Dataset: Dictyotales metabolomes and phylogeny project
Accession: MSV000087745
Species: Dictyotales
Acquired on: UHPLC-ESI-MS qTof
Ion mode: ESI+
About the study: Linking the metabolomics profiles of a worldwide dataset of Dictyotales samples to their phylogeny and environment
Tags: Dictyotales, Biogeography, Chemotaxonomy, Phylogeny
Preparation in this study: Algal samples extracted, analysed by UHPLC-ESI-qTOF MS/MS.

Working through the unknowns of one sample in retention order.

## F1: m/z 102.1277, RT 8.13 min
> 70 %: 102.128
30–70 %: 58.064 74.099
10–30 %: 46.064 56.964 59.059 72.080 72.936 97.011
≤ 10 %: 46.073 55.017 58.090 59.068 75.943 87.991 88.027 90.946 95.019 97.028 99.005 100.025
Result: The ion is C6H16N+. This scan alone may not settle the call.

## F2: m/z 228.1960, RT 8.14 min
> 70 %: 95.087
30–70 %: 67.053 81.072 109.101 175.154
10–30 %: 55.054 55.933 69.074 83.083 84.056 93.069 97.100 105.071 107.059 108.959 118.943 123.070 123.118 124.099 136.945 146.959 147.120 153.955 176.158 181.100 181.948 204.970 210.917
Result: Tentative composition C13H26NO2+. Some main peaks are unassigned, so the spectrum may be mixed.

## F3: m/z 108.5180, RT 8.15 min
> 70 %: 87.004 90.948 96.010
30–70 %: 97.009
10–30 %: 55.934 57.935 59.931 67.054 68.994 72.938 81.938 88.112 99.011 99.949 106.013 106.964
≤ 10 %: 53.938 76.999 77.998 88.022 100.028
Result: Formula: undetermined. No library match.

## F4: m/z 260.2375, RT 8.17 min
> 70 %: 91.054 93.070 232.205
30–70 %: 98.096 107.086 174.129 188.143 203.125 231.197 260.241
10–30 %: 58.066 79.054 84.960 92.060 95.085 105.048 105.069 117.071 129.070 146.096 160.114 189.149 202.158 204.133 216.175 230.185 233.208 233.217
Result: Tentative composition C18H30N+.
Fragment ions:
  58.066: C3H8N+
  79.054: C6H7+
  91.054: C7H7+
  93.070: C7H9+
  95.085: C7H11+
  98.096: C6H12N+
  105.069: C8H9+
  107.086: C8H11+
  129.070: C10H9+
  146.096: C10H12N+
  188.143: C13H18N+ (loss of C5H12)
  202.158: C14H20N+ (loss of C4H10)
  216.175: C15H22N+ (loss of C3H8)
  231.197: C16H25N+•
  232.205: C16H26N+ (loss of C2H4)

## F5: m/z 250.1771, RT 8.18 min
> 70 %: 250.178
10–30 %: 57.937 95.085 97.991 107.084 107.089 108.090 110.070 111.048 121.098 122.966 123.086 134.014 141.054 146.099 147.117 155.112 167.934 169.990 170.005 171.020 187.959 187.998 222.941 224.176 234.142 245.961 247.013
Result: The ion is C13H25NNaO2+. Another ion of the same compound would help confirm this. Some main peaks are unassigned, so the spectrum may be mixed.

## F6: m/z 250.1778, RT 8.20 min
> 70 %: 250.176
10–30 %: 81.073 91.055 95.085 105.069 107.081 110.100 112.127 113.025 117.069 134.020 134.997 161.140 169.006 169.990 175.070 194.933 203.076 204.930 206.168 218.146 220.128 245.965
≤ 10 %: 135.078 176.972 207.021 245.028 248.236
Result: The ion is C13H25NNaO2+. Another ion of the same compound would help confirm this. Some main peaks are unassigned, so the spectrum may be mixed.

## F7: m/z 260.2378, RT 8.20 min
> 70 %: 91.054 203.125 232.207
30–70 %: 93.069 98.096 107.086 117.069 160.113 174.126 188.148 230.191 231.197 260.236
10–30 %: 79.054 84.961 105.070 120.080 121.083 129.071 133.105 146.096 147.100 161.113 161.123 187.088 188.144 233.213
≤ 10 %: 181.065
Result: Tentative composition C18H30N+.

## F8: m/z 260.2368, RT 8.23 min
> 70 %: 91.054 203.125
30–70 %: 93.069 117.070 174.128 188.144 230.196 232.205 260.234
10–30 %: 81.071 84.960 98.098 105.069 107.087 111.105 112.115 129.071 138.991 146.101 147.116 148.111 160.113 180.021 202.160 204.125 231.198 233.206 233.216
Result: Tentative composition C18H30N+.

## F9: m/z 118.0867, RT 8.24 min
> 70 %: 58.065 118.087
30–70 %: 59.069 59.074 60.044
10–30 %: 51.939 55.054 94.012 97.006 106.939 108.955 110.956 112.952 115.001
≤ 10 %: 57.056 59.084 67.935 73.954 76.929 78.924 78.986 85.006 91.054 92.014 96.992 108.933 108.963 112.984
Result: The ion is C5H12NO2+. This scan alone may not settle the call.

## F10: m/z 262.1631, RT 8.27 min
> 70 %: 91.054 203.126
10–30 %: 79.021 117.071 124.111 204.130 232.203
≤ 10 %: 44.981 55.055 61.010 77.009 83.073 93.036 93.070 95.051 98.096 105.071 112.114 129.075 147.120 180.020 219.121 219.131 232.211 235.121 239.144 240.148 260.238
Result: Small ions: 124.111 C8H14N+, 98.096 C6H12N+, 93.070 C7H9+, 91.054 C7H7+, 55.055 C4H7+. Possible markers: 91.054 (benzyl or tropylium). Formula: undetermined. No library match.

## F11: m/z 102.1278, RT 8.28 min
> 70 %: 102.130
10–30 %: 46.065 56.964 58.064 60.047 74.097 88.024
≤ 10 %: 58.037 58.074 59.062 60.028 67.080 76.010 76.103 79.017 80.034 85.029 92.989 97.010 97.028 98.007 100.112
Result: Losses from the precursor: C2H4 to 74.097, C4H8 to 46.065. Small ions: 100.112 C6H14N+, 74.097 C4H12N+, 58.064 C3H8N+, 46.065 C2H8N+. Formula: undetermined. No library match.

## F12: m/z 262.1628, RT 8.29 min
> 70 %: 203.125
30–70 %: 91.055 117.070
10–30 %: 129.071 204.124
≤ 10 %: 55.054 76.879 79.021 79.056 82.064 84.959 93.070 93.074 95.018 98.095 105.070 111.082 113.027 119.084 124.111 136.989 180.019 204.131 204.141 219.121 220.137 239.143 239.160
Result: Small ions: 117.070 C9H9+, 105.070 C8H9+, 93.070 C7H9+, 91.055 C7H7+, 55.054 C4H7+. Possible markers: 91.055 (benzyl or tropylium). Formula: undetermined. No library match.

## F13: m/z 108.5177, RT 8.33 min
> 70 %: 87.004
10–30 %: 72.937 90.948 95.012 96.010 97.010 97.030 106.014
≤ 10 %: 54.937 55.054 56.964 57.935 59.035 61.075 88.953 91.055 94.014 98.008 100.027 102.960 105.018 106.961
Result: Formula: undetermined. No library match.

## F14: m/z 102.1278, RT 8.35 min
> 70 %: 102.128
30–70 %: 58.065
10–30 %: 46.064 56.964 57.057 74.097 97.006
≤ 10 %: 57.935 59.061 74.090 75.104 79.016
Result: C6H16N+; most likely C6H15N as [M+H]+. No structure assigned.

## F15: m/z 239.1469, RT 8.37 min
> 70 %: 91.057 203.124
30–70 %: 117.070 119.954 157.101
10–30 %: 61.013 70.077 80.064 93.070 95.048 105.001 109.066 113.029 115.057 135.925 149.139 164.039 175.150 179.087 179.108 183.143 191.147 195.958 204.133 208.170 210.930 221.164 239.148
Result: Small ions: 149.139 C5H17N4O+, 93.070 C7H9+. Formula: undetermined. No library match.

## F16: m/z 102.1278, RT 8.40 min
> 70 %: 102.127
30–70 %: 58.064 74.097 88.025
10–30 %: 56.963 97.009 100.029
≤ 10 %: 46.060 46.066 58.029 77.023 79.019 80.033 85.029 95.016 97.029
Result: [M+H]+ of C6H15N; best candidate, uncertain: Triethylamine, CCN(CC)CC.

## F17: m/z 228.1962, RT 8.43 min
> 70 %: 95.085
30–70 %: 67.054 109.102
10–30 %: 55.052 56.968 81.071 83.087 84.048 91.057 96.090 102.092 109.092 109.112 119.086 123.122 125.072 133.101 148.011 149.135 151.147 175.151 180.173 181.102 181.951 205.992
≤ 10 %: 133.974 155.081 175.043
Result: Tentative composition C13H26NO2+.

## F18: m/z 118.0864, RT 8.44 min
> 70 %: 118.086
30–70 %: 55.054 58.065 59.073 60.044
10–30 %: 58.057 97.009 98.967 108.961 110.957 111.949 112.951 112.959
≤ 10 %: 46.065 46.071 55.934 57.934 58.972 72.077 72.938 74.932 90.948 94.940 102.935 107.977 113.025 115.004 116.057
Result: The ion is C5H12NO2+.

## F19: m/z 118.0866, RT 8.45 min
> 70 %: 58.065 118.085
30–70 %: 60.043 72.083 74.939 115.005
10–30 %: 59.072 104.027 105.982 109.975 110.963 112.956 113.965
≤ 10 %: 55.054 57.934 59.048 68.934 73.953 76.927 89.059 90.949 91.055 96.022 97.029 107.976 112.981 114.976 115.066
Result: Tentative composition C5H12NO2+.
